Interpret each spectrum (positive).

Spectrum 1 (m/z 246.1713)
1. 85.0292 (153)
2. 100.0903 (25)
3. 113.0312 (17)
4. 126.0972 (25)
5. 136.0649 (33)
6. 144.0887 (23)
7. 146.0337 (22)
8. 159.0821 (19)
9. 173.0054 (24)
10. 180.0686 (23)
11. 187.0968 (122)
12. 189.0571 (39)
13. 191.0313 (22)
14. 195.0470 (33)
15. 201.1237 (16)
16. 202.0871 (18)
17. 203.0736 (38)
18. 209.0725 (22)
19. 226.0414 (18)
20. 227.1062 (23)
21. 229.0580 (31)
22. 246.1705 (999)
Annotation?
Best ion formula, uncertain: C12H24NO4+. RT = 3.3 min

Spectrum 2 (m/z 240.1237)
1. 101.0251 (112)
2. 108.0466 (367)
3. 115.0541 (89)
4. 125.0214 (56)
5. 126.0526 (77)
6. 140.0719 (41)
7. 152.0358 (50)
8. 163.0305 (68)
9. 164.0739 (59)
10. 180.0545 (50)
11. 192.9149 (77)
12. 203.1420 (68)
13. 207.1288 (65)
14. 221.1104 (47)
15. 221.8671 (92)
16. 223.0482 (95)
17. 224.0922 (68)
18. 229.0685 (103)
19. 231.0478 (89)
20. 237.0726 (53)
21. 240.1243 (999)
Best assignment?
Best ion formula, uncertain: C12H18NO4+. A better scan would help confirm this. RT = 3.3 min

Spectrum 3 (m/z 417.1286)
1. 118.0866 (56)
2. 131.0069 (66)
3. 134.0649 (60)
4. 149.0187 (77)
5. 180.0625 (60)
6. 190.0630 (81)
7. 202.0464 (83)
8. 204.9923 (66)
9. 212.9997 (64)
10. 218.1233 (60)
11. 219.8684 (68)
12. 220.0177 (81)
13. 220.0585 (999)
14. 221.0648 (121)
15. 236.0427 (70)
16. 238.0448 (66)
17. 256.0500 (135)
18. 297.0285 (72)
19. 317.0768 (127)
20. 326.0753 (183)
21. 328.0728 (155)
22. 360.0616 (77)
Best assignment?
By mass alone: 118.0866 C5H12NO2+. No confident formula. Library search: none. RT = 2.7 min

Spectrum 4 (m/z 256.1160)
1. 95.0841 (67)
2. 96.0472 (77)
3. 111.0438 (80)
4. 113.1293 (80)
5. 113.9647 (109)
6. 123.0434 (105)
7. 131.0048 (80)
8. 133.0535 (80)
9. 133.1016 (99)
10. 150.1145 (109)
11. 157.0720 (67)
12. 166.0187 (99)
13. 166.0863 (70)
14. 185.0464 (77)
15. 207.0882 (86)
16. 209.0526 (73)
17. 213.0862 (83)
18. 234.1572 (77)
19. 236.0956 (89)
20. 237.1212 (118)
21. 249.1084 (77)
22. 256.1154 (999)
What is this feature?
Best ion formula, uncertain: C10H19NNaO5+. Another ion of the same compound would help confirm this. RT = 3.4 min

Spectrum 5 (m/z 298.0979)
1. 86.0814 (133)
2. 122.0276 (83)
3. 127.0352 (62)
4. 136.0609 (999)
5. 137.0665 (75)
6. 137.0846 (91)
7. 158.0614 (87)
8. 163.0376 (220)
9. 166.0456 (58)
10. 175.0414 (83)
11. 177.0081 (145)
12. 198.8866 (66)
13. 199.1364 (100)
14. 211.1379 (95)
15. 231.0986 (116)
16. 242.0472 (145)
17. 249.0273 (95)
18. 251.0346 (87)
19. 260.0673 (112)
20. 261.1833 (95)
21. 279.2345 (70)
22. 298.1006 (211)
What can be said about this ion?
[M+H]+ of C11H15N5O3S; a weak lead is 5'-methylthioadenosine, CSCC1OC(n2cnc3c(N)ncnc32)C(O)C1O or something close to it. Class: 5'-deoxyribonucleosides. Estimated probability 0.65. RT = 3.1 min.
Peaks:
- 122.0276 C3H8NO2S+ (C8H8N4O lost)
- 136.0609 C5H6N5+ (C6H10O3S lost)
- 163.0376 C7H5N3O2+•
- 242.0472 C8H10N4O3S+•
- 298.1006 C11H16N5O3S+ (precursor)
Possible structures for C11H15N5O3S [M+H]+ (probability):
- 5'-methylthioadenosine, CSCC1OC(n2cnc3c(N)ncnc32)C(O)C1O, p=43%
- CSC1C(O)C(CO)OC1n1cnc2c(N)ncnc21, p=7%
- CC1(n2cnc3c(N)ncnc32)OC(CO)C(O)C1S, p=6%
- other, p=44%

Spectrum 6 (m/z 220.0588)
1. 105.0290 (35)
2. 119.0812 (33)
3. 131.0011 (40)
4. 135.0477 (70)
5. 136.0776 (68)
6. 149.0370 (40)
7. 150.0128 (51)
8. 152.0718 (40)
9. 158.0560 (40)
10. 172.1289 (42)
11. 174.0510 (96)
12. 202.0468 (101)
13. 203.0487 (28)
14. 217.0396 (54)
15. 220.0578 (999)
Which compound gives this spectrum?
Ion formula C9H11NNaO4+; adduct and structure open. Another ion of the same compound would help confirm this. RT = 2.7 min

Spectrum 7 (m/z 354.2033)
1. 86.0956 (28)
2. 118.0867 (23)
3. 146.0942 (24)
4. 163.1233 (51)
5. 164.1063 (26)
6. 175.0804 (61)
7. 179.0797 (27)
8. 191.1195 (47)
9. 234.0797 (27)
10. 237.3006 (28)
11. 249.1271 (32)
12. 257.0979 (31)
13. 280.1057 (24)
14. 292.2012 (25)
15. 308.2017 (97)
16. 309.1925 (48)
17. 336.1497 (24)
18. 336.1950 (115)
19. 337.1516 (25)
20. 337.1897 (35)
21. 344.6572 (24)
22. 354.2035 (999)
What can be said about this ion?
By mass alone: 118.0867 C5H12NO2+, 86.0956 C5H12N+. Possible markers: 86.0956 (leucine or isoleucine immonium). No confident formula. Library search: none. RT = 3.4 min

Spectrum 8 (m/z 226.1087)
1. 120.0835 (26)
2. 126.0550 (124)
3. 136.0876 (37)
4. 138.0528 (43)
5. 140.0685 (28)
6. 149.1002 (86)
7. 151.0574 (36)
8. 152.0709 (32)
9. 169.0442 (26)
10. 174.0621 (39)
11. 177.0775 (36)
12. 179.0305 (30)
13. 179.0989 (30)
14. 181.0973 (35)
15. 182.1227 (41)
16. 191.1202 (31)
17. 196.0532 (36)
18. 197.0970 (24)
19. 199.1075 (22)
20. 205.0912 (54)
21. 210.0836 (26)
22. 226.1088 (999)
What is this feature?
Best ion formula, uncertain: C11H16NO4+. A better scan would help confirm this. RT = 3.3 min

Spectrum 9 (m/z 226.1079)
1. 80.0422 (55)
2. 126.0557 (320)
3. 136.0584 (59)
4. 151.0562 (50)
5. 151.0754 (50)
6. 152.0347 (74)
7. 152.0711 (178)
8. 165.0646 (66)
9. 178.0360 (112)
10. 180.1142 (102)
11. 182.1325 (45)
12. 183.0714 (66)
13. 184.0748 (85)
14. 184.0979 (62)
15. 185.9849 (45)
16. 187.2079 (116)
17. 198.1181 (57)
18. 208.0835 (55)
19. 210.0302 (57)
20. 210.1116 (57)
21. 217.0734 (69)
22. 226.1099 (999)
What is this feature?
Losses from the precursor: C2H2O to 184.0979, C2H5NO2 to 151.0754. No confident formula. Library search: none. RT = 3.3 min

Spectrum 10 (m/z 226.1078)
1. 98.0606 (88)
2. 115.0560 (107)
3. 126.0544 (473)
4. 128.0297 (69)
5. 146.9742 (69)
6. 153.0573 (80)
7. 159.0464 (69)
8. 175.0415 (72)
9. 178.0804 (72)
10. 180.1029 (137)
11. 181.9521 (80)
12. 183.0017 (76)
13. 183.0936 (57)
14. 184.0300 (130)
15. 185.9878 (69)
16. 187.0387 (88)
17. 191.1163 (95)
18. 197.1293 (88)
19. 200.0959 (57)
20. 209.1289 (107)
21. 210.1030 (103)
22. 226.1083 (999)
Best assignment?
Likely formula C11H15NO4 ([M+H]+, ion C11H16NO4+). RT = 3.4 min

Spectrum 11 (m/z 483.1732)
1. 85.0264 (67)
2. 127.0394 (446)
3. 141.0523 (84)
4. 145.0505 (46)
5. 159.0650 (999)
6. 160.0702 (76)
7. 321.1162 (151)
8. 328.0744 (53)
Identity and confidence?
Likely formula C19H30O14 ([M+H]+, ion C19H31O14+). Estimated probability 0.86. RT = 2.7 min.
Peaks:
- 127.0394 C6H7O3+
- 145.0505 C6H9O4+
- 159.0650 C7H11O4+
- 321.1162 C13H21O9+ (C6H10O5 lost)

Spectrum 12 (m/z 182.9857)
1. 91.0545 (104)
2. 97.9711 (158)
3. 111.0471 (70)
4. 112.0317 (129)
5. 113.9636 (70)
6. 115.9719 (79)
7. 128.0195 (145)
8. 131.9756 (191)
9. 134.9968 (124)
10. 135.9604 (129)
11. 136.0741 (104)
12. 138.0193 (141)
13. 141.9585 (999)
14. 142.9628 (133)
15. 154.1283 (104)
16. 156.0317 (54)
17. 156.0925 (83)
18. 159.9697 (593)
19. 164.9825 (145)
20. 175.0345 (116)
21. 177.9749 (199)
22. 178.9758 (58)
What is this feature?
Likely inorganic or metal-containing ion. A better scan would help confirm this. Estimated probability 0.78. RT = 3.0 min

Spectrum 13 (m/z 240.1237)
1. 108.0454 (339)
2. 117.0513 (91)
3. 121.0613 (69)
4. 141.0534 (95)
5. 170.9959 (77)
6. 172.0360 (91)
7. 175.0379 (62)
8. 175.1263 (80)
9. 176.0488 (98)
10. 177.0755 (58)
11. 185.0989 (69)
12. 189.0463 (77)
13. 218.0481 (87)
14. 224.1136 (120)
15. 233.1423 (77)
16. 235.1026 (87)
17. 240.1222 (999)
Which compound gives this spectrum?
Best ion formula, uncertain: C12H18NO4+. A better scan would help confirm this. RT = 3.2 min

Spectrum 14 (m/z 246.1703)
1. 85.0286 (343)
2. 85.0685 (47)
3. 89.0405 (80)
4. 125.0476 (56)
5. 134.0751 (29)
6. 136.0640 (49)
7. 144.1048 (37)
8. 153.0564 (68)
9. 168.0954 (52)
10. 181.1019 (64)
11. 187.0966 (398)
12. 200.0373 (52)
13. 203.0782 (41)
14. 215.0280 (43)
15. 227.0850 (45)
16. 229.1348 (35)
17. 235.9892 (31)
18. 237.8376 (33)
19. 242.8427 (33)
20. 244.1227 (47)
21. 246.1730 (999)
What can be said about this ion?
Losses from the precursor: C3H9N to 187.0966. By mass alone: 85.0286 C4H5O2+. No confident formula. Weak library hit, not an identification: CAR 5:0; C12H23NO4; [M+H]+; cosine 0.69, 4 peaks. RT = 3.2 min

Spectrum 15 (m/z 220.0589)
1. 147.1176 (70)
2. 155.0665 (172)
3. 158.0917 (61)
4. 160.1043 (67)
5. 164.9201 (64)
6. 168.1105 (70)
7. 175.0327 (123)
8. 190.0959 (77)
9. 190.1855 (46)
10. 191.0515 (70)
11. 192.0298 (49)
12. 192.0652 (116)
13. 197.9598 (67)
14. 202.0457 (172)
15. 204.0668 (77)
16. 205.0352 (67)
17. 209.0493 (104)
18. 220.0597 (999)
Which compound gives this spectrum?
Best ion formula, uncertain: C9H11NNaO4+. A better scan would help confirm this. RT = 2.7 min

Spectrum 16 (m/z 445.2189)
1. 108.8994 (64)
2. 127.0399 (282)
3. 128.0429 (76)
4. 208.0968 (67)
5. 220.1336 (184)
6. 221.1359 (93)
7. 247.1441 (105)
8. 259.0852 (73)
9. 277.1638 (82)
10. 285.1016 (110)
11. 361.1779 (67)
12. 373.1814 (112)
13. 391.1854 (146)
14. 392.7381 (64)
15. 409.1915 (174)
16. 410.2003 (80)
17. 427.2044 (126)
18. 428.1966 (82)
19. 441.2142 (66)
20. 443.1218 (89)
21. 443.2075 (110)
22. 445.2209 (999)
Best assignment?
Losses from the precursor: 3 H2O to 391.1854. By mass alone: 127.0399 C6H7O3+. No confident formula. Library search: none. RT = 3.3 min

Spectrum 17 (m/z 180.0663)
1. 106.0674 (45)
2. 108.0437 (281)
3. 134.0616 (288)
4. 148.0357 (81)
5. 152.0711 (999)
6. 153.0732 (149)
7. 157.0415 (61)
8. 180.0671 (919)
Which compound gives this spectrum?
Likely formula C9H9NO3 ([M+H]+, ion C9H10NO3+). A better scan would help confirm this. Estimated probability 0.83. RT = 2.7 min.
Peaks:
- 108.0437 C6H6NO+ (C3H4O2 lost)
- 152.0711 C8H10NO2+ (CO lost)
- 180.0671 C9H10NO3+ (precursor)

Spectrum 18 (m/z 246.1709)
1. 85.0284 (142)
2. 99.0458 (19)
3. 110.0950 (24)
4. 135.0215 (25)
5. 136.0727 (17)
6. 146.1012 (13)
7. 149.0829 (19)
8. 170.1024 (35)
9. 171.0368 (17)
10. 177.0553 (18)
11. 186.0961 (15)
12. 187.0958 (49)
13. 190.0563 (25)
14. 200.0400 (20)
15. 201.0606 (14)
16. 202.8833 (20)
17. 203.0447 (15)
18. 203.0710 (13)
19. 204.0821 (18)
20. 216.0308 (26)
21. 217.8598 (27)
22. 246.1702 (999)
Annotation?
Best ion formula, uncertain: C12H24NO4+. RT = 3.2 min

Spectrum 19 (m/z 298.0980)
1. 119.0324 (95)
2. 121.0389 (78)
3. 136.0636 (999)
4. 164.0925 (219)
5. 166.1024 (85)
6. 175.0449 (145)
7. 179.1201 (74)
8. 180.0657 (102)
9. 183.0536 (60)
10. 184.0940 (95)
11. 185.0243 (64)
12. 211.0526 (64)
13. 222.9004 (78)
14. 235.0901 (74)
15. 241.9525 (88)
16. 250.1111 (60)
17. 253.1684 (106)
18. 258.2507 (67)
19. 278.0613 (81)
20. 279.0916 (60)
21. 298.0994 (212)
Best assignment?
[M+H]+ of C11H15N5O3S; best candidate, uncertain: 5'-methylthioadenosine, CSCC1OC(n2cnc3c(N)ncnc32)C(O)C1O. A better scan would help confirm this. Estimated probability 0.53. RT = 3.1 min.
Peaks:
- 121.0389 C6H5N2O+ (C5H11N3O2S lost)
- 136.0636 C7H8N2O+•
- 164.0925 C7H10N5+ (C4H6O3S lost)
- 180.0657 C9H10NO3+ (C2H6N4S lost)
- 298.0994 C11H16N5O3S+ (precursor)
Possible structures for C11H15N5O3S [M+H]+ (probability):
- 5'-methylthioadenosine, CSCC1OC(n2cnc3c(N)ncnc32)C(O)C1O, p=53%
- CSC1C(O)C(CO)OC1n1cnc2c(N)ncnc21, p=13%
- CC1(n2cnc3c(N)ncnc32)OC(CO)C(O)C1S, p=4%
- other, p=30%

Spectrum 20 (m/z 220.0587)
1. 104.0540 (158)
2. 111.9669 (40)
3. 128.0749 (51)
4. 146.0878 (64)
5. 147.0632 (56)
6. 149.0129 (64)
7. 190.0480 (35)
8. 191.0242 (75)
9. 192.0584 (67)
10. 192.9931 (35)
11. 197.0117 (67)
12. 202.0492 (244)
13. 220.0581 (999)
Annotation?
Best ion formula, uncertain: C9H11NNaO4+. A better scan would help confirm this. RT = 2.7 min

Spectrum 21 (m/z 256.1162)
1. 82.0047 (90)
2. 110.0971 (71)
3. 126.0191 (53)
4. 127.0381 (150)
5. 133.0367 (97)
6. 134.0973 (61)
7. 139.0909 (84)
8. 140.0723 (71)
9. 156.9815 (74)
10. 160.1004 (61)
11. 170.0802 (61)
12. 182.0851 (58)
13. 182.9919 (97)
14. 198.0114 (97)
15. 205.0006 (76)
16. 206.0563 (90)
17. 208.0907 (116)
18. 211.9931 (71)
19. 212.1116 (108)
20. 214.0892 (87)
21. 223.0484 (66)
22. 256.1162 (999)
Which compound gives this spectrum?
Best ion formula, uncertain: C10H19NNaO5+. Another ion of the same compound would help confirm this. RT = 3.4 min

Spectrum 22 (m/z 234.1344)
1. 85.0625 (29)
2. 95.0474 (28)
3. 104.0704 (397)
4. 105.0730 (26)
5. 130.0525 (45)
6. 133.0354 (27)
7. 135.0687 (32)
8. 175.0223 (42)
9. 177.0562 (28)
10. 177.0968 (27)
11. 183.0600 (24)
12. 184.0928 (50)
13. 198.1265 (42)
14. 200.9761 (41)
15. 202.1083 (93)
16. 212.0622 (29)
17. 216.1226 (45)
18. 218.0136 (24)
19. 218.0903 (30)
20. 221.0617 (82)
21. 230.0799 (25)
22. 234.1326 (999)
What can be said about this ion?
Likely formula C10H19NO5 ([M+H]+, ion C10H20NO5+). Estimated probability 0.87. RT = 3.4 min.
Peaks:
- 104.0704 C4H10NO2+ (C6H10O3 lost)
- 202.1083 C9H16NO4+ (CH4O lost)
- 216.1226 C10H18NO4+ (H2O lost)
- 234.1326 C10H20NO5+ (precursor)
Possible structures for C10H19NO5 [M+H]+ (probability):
- Hopantenic acid, CC(C)(CO)C(O)C(=O)NCCCC(=O)O, p=10%
- Methyl pantothenate, COC(=O)CCNC(=O)C(O)C(C)(C)CO, p=7%
- other, p=83%

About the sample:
Organism: Mus musculus
Acquired on: maXis
Treatment: saline, no Streptococcus
Material: liver
Title: CalTech murine model autism study 2nd set
